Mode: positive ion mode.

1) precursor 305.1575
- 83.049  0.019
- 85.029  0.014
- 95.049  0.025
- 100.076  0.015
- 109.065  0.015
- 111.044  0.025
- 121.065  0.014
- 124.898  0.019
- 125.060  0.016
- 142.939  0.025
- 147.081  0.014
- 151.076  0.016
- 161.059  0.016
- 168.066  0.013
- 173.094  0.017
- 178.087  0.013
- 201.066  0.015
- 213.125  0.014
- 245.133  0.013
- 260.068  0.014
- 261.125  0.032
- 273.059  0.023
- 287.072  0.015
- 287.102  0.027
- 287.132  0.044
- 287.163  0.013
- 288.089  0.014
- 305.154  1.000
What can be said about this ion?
Small ions: 151.076 C9H11O2+, 125.060 C7H9O2+, 121.065 C8H9O+, 111.044 C6H7O2+, 109.065 C7H9O+, 100.076 C5H10NO+, 95.049 C6H7O+, 83.049 C5H7O+. RT = 49 s

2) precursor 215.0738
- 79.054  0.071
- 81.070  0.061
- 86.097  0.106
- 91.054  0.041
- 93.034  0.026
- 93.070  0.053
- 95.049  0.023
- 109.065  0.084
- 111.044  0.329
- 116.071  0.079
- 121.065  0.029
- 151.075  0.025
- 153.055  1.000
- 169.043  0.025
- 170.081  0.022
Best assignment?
Small ions: 153.055 C8H9O3+, 111.044 C6H7O2+, 109.065 C7H9O+, 93.070 C7H9+, 81.070 C6H9+, 79.054 C6H7+. RT = 81 s

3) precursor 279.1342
- 84.045  0.081 (C4H6NO+)
- 99.044  0.036 (C5H7O2+)
- 104.053  0.124
- 111.044  0.020 (C6H7O2+)
- 125.060  0.026 (C7H9O2+)
- 127.039  0.019 (C6H7O3+)
- 130.050  0.041 (C5H8NO3+)
- 133.032  0.142
- 140.071  0.025 (C7H10NO2+)
- 142.087  0.022 (C7H12NO2+)
- 149.024  0.397 (C8H5O3+)
- 150.059  0.197
- 152.071  0.019 (C8H10NO2+)
- 202.107  0.076 (C9H16NO4+)
- 216.068  0.030
- 216.104  0.019
- 217.097  0.035 (C12H13N2O2+)
- 218.081  0.029 (C12H12NO3+)
- 219.057  0.027
- 233.130  0.028
- 234.133  0.024
- 235.108  0.022 (C12H15N2O3+)
- 251.103  0.021 (C12H15N2O4+)
- 261.088  0.056
- 261.124  0.131 (C14H17N2O3+)
- 262.073  0.019
- 262.107  0.050 (C14H16NO4+)
- 279.135  1.000 (C14H19N2O4+ (precursor))
Which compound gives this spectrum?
Best ion formula, uncertain: C14H19N2O4+. Confidence 0.58. RT = 88 s

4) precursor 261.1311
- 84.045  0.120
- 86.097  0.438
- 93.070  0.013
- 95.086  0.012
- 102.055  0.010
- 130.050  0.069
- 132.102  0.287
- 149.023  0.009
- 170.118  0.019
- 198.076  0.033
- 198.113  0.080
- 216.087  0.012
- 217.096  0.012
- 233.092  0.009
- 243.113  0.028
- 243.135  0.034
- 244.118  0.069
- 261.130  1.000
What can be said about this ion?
Small ions: 132.102 C6H14NO2+, 86.097 C5H12N+, 84.045 C4H6NO+. Commonly read as 86.097 (leucine or isoleucine immonium), 84.045 (glutamate or glutamine fragment), though other structures fit. RT = 130 s

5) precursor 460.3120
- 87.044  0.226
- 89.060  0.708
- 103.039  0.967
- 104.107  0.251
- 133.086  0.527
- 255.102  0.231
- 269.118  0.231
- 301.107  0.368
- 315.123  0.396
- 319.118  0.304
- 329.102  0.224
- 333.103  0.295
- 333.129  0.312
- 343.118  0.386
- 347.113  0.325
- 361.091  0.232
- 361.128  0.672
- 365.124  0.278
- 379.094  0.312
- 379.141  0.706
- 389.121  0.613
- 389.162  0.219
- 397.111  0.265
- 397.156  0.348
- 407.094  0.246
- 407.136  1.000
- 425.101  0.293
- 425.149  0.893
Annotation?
Best ion formula, uncertain: C20H46NO10+. A better scan would help confirm this. Some main peaks are unassigned, so the spectrum may be mixed. RT = 225 s

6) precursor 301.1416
- 83.049  0.136 (C5H7O+)
- 89.060  1.000
- 97.065  0.130 (C6H9O+)
- 105.070  0.156 (C8H9+)
- 107.026  0.843
- 107.086  0.170 (C8H11+)
- 109.065  0.179 (C7H9O+)
- 119.085  0.139 (C9H11+)
- 133.086  0.410
- 133.101  0.144 (C10H13+)
- 135.080  0.150 (C9H11O+)
- 149.096  0.134 (C10H13O+)
- 151.052  0.411
- 161.096  0.182 (C11H13O+)
- 163.075  0.141 (C10H11O2+)
- 167.071  0.130 (C9H11O3+)
- 177.091  0.179 (C11H13O2+)
- 191.070  0.137 (C11H11O3+)
- 191.107  0.184 (C12H15O2+)
- 195.080  0.165
- 205.087  0.191 (C12H13O3+)
- 219.102  0.160 (C13H15O3+)
- 223.096  0.133 (C12H15O4+)
- 237.111  0.173
- 239.048  0.146
- 266.110  0.198
- 283.108  0.172
- 284.120  0.200
Identity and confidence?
Best ion formula, uncertain: C16H22NaO4+. Confidence 0.60. RT = 265 s

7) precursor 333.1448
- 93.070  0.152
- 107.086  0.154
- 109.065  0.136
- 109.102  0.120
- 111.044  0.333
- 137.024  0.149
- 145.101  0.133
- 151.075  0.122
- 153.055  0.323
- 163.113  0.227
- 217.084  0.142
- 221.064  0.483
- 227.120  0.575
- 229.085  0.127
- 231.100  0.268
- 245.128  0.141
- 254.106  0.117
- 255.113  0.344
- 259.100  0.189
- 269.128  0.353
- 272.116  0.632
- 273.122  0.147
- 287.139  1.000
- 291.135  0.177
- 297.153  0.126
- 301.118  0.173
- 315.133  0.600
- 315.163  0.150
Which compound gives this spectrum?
Losses from the precursor: CH4O to 301.118, C2H2O to 291.135, CH2O2 to 287.139, CH2O2 + H2O to 269.128. Small ions: 153.055 C8H9O3+, 145.101 C11H13+, 111.044 C6H7O2+, 109.102 C8H13+, 109.065 C7H9O+, 107.086 C8H11+, 93.070 C7H9+. RT = 316 s

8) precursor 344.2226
- 81.070  0.021
- 93.070  0.023
- 95.049  0.023
- 105.070  0.027
- 107.086  0.037
- 119.086  0.028
- 122.096  0.030
- 131.086  0.022
- 133.101  0.025
- 135.081  0.027
- 145.102  0.035
- 146.097  0.054 (C10H12N+)
- 148.112  0.050 (C10H14N+)
- 160.112  0.130 (C11H14N+)
- 161.120  0.029
- 174.128  1.000 (C12H16N+)
- 175.113  0.023
- 175.136  0.152 (C12H17N+•)
- 249.113  0.025
- 256.170  0.089 (C17H22NO+)
- 267.123  0.023
- 281.139  0.033
- 295.117  0.031
- 309.133  0.038
- 309.170  0.037
- 312.196  0.350 (C20H26NO2+)
- 327.144  0.030
- 344.222  0.182 (C21H30NO3+ (precursor))
Which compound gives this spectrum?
Best ion formula, uncertain: C21H30NO3+. Confidence 0.77. RT = 394 s

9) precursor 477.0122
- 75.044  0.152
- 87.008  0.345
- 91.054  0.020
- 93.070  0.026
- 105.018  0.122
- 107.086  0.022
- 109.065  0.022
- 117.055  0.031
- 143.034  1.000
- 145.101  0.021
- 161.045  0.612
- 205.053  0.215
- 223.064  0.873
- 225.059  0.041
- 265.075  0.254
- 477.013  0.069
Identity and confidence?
Formula candidates: C12H17N2O14S2+, score 0.10. Small ions: 161.045 C6H9O5+, 143.034 C6H7O4+, 105.018 C3H5O4+, 87.008 C3H3O3+, 75.044 C3H7O2+. RT = 416 s

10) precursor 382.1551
- 95.049  0.097 (C6H7O+)
- 101.060  0.319 (C5H9O2+)
- 107.085  0.077 (C8H11+)
- 145.101  0.080 (C11H13+)
- 151.076  0.087 (C9H11O2+)
- 171.116  0.068 (C13H15+)
- 173.096  0.072 (C12H13O+)
- 182.050  0.553 (C6H8N5S+)
- 194.050  0.256 (C7H8N5S+)
- 250.112  1.000 (C11H16N5S+)
- 259.133  0.070
- 273.148  0.068
- 283.168  0.074
- 287.163  0.087
- 301.142  0.095
- 301.179  0.142
- 305.138  0.074
- 305.174  0.072
- 319.153  0.136 (C16H21N3O4+•)
- 319.190  0.083
- 329.137  0.065
- 329.174  0.201
- 333.132  0.086
- 347.147  0.204
- 347.185  0.299
- 365.158  0.189
- 365.196  0.165
- 382.153  0.523 (C16H24N5O4S+ (precursor))
Which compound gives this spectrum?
Tentatively CSc1nc(NCC=C(C)C)c2ncn(C3OC(CO)C(O)C3O)c2n1 (C16H23N5O4S, [M+H]+). Class: Purine nucleosides. Confidence 0.67. RT = 428 s.
Possible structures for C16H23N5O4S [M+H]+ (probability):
  CSc1nc(NCC=C(C)C)c2ncn(C3OC(CO)C(O)C3O)c2n1, p=0.67
  not listed, p=0.33

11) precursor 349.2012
- 81.070  0.178 (C6H9+)
- 93.070  0.135 (C7H9+)
- 95.049  0.230 (C6H7O+)
- 99.044  0.183 (C5H7O2+)
- 107.086  0.214 (C8H11+)
- 109.065  0.159 (C7H9O+)
- 119.086  0.131 (C9H11+)
- 123.081  0.188 (C8H11O+)
- 125.096  0.156 (C8H13O+)
- 133.101  0.156 (C10H13+)
- 135.080  0.137 (C9H11O+)
- 145.101  0.145 (C11H13+)
- 151.076  1.000 (C9H11O2+)
- 159.117  0.165 (C12H15+)
- 162.055  0.167
- 174.128  0.160
- 175.131  0.192
- 187.112  0.129 (C13H15O+)
- 189.128  0.296 (C13H17O+)
- 207.102  0.571 (C12H15O3+)
- 207.137  0.193 (C13H19O2+)
- 215.107  0.273 (C14H15O2+)
- 257.117  0.207
- 271.168  0.137
- 275.129  0.161 (C16H19O4+)
- 331.154  0.150
- 331.190  0.710
- 349.200  0.566 (C20H29O5+ (precursor))
Which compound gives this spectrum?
C20H29O5+; most likely C20H28O5 as [M+H]+. No structure assigned. Confidence 0.80. RT = 438 s

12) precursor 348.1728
- 81.070  0.098 (C6H9+)
- 91.054  0.064 (C7H7+)
- 93.070  0.153 (C7H9+)
- 95.049  0.066 (C6H7O+)
- 95.086  0.077 (C7H11+)
- 97.065  0.073 (C6H9O+)
- 107.086  0.090 (C8H11+)
- 109.065  0.081 (C7H9O+)
- 109.101  0.075 (C8H13+)
- 119.086  0.076 (C9H11+)
- 133.101  0.070 (C10H13+)
- 135.081  0.065 (C9H11O+)
- 145.101  0.073 (C11H13+)
- 148.112  0.193 (C10H14N+)
- 149.133  0.064 (C11H17+)
- 160.112  0.153 (C11H14N+)
- 174.128  1.000 (C12H16N+)
- 175.136  0.165 (C12H17N+•)
- 195.139  0.141 (C12H19O2+)
- 256.170  0.088 (C17H22NO+)
- 277.216  0.090
- 285.148  0.093
- 312.196  0.400 (C20H26NO2+)
- 313.144  0.163
- 313.181  0.147
- 330.175  0.087
- 331.154  0.223
- 331.191  0.127
What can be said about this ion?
Best ion formula, uncertain: C20H27ClNO2+. Confidence 0.56. RT = 443 s

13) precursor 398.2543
- 81.034  0.359 (C5H5O+)
- 81.070  0.300 (C6H9+)
- 91.054  0.424 (C7H7+)
- 93.070  0.368 (C7H9+)
- 95.049  0.287 (C6H7O+)
- 95.086  0.525 (C7H11+)
- 99.044  1.000 (C5H7O2+)
- 105.070  0.528 (C8H9+)
- 107.086  0.354 (C8H11+)
- 109.065  0.326 (C7H9O+)
- 109.101  0.305 (C8H13+)
- 113.060  0.317 (C6H9O2+)
- 119.086  0.336 (C9H11+)
- 121.065  0.284 (C8H9O+)
- 121.102  0.356 (C9H13+)
- 131.070  0.606 (C6H11O3+)
- 131.086  0.316 (C10H11+)
- 133.065  0.438 (C9H9O+)
- 133.102  0.475 (C10H13+)
- 145.101  0.286 (C11H13+)
- 171.117  0.302 (C13H15+)
- 303.160  0.282 (C18H23O4+)
- 317.175  0.277 (C19H25O4+)
- 321.170  0.297 (C18H25O5+)
- 331.154  0.327
- 345.207  0.292 (C21H29O4+)
- 349.166  0.390
- 363.180  0.486
Annotation?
Best ion formula, uncertain: C21H36NO6+. Confidence 0.88. RT = 483 s

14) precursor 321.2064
- 79.055  0.262 (C6H7+)
- 81.070  0.327 (C6H9+)
- 91.054  0.290 (C7H7+)
- 93.070  0.303 (C7H9+)
- 105.070  0.495 (C8H9+)
- 107.086  0.324 (C8H11+)
- 109.065  0.253 (C7H9O+)
- 111.044  0.288 (C6H7O2+)
- 117.070  0.266 (C9H9+)
- 119.086  0.445 (C9H11+)
- 121.102  0.253 (C9H13+)
- 131.086  0.632 (C10H11+)
- 133.102  0.369 (C10H13+)
- 143.086  0.272 (C11H11+)
- 145.101  1.000 (C11H13+)
- 157.101  0.278 (C12H13+)
- 159.117  0.284 (C12H15+)
- 169.101  0.289 (C13H13+)
- 173.096  0.302 (C12H13O+)
- 187.148  0.328 (C14H19+)
- 211.148  0.462 (C16H19+)
- 229.159  0.566 (C16H21O+)
- 261.149  0.401 (C16H21O3+)
- 275.164  0.284 (C17H23O3+)
- 303.159  0.582
- 303.196  0.339 (C19H27O3+)
- 304.163  0.276
- 321.206  0.565 (C19H29O4+ (precursor))
What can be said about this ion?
C19H29O4+; most likely C19H28O4 as [M+H]+. No structure assigned. Confidence 0.76. RT = 487 s

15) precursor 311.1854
- 81.070  0.114 (C6H9+)
- 83.049  0.115 (C5H7O+)
- 93.070  0.111 (C7H9+)
- 95.049  0.098 (C6H7O+)
- 95.086  0.161 (C7H11+)
- 97.065  0.109 (C6H9O+)
- 105.070  0.109 (C8H9+)
- 107.049  0.105 (C7H7O+)
- 107.085  0.119 (C8H11+)
- 109.065  0.090 (C7H9O+)
- 109.101  0.157 (C8H13+)
- 111.044  0.143 (C6H7O2+)
- 119.086  0.127 (C9H11+)
- 121.101  0.088 (C9H13+)
- 123.081  0.119 (C8H11O+)
- 127.039  0.090 (C6H7O3+)
- 133.101  0.105 (C10H13+)
- 135.080  0.106 (C9H11O+)
- 137.060  0.119 (C8H9O2+)
- 140.144  1.000
- 145.101  0.095 (C11H13+)
- 149.097  0.281 (C10H13O+)
- 163.112  0.088 (C11H15O+)
- 219.175  0.101 (C15H23O+)
- 247.132  0.108
- 265.180  0.107 (C16H25O3+)
- 293.175  0.894 (C17H25O4+)
- 294.179  0.087
Which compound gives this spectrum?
C17H27O5+; most likely C17H26O5 as [M+H]+. No structure assigned. Confidence 0.84. RT = 488 s

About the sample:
Source given for the study: Ocean Environmental Samples
Instrument: Q Exactive
Study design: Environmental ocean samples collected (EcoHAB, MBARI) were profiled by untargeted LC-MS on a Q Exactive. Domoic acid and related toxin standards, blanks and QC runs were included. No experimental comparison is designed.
Sample: method: Q Exactive
Project: 220420 EcoHABMBARI0421 EnvMetabOrbi
